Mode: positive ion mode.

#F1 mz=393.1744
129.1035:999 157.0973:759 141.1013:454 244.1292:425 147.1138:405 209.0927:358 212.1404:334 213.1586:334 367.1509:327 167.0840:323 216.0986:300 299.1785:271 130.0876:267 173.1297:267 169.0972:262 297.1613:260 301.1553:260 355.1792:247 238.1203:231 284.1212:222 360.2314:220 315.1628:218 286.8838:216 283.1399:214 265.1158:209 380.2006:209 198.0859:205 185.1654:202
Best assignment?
No formula scored well. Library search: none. Observed at 2.8 min.

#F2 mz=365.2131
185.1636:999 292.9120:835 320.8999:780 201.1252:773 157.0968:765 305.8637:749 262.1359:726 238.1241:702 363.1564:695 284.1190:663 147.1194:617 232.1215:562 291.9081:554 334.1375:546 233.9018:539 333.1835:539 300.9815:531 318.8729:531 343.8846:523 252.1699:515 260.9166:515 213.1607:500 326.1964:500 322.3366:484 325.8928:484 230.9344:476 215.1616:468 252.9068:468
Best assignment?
Tentative composition C24H29O3+. This scan alone may not settle the call. Much of the strong signal is not assigned to this ion. Observed at 2.7 min.

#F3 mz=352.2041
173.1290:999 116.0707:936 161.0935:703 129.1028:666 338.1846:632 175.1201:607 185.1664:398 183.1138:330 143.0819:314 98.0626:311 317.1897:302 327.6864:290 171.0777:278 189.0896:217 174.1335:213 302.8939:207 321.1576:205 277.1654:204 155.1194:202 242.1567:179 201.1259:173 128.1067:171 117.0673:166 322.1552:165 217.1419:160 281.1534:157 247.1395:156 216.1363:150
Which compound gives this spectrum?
No formula scored well. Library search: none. Observed at 2.9 min.

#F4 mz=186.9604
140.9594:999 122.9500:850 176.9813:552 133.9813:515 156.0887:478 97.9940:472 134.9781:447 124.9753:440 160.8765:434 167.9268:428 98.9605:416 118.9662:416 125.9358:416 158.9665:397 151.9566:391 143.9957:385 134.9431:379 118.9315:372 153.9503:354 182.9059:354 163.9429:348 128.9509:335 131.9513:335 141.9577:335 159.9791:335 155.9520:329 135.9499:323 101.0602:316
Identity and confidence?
Likely inorganic or metal-containing ion. Confidence 0.65. Observed at 2.6 min.

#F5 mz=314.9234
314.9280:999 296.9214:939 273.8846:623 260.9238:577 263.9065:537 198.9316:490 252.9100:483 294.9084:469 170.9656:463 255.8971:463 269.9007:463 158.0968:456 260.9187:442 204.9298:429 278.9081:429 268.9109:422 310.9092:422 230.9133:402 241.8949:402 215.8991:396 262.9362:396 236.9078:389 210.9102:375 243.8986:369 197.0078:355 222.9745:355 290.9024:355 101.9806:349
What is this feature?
Likely inorganic or metal-containing ion. Confidence 0.65. Observed at 2.6 min.

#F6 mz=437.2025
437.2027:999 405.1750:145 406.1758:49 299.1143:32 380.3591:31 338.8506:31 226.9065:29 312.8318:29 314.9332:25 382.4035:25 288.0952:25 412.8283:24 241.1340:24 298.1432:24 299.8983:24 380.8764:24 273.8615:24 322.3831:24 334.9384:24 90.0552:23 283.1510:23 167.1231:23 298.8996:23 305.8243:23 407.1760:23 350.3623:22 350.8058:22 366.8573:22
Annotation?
Neutral losses: CH4O to 405.1750. No formula scored well. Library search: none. Observed at 2.8 min.

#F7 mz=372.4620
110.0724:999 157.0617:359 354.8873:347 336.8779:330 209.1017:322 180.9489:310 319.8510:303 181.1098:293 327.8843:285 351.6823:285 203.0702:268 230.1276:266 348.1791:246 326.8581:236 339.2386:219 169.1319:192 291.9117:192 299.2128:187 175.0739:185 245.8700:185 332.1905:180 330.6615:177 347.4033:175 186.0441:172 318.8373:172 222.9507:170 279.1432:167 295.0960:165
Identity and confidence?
No formula scored well. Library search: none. Observed at 3.0 min.

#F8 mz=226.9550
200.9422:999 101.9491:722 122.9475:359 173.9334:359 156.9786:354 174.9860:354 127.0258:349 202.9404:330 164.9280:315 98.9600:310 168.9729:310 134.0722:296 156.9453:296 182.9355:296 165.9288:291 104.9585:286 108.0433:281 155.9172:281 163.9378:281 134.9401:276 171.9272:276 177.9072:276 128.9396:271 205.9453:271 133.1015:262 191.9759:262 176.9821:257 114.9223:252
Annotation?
Likely inorganic or metal-containing ion. Confidence 0.65. Observed at 2.6 min.

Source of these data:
Source: Homo sapiens
MS platform: maXis
Preparation in this study: Mucus samples analysed by UPLC-MS/MS on a maXis QTOF instrument.
Run details: material: sinus mucus
Project: CF sinusitis samples
Tags: cystic fibrosis, sinusitis, sputum
